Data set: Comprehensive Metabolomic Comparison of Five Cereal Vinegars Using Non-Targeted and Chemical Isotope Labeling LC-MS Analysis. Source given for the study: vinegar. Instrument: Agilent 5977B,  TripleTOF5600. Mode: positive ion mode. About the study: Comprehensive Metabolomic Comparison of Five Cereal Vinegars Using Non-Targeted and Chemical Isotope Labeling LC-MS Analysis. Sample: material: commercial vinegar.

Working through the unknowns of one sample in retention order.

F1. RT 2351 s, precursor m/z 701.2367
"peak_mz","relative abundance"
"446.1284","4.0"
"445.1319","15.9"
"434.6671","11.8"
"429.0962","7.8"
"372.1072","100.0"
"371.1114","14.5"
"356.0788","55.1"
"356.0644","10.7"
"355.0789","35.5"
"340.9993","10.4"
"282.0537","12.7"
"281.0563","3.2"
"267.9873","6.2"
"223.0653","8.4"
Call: No confident match or formula.

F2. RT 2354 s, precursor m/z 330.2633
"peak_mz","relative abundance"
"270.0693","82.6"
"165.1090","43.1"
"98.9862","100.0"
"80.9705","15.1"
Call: Ion formula probably C18H36NO4+.

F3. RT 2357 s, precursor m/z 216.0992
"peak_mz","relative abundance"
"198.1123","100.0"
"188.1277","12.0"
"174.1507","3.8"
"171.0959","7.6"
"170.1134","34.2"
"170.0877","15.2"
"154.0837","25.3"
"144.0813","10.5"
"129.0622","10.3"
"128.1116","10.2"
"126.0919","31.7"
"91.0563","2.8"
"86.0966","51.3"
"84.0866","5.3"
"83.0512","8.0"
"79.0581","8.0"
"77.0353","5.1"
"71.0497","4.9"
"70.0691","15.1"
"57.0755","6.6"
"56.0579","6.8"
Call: Small ions: 144.0813 C10H10N+, 86.0966 C5H12N+. Possible markers: 86.0966 (leucine or isoleucine immonium).

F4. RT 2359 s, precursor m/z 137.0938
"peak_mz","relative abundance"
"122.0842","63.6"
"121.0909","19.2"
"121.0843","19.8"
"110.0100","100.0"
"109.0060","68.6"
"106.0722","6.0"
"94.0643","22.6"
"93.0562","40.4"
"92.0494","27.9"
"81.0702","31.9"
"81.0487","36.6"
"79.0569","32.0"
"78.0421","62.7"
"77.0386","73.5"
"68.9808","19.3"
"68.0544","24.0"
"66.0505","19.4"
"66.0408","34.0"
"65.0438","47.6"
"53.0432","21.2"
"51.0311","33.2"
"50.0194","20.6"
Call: Small ions: 92.0494 C6H6N+, 81.0702 C6H9+, 77.0386 C6H5+.

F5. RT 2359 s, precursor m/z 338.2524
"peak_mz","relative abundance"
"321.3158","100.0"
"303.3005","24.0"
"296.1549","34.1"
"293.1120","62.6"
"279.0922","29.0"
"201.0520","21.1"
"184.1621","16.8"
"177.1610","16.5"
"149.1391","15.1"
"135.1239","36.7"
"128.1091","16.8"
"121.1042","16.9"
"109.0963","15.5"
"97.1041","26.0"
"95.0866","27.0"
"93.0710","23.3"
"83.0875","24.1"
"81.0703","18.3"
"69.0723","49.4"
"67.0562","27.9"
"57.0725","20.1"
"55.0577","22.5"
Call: Small ions: 149.1391 C5H17N4O+, 95.0866 C7H11+, 93.0710 C7H9+, 81.0703 C6H9+.

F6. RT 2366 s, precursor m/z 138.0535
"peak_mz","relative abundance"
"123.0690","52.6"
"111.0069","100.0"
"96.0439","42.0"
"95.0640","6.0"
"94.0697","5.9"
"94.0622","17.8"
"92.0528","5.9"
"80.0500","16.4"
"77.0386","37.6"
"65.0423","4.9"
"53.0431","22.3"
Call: Neutral losses: C2H2O to 96.0439. Small ions: 80.0500 C5H6N+, 77.0386 C6H5+.

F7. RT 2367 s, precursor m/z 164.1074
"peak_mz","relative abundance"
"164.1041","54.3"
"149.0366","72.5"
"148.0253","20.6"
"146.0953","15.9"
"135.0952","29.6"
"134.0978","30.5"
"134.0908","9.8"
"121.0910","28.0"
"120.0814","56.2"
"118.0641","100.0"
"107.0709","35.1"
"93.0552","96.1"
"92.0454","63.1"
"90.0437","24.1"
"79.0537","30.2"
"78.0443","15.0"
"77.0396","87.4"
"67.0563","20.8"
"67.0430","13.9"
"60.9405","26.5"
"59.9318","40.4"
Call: Ion C10H14NO+, likely [M+H]+ of C10H13NO; structure open.

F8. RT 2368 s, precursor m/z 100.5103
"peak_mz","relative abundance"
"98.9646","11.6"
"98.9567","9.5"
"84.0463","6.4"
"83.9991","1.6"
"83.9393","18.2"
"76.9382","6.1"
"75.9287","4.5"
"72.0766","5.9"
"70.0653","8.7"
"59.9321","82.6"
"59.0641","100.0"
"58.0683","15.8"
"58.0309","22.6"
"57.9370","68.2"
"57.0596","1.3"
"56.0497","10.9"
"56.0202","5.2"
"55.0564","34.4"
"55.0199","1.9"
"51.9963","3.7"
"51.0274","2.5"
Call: No annotation.
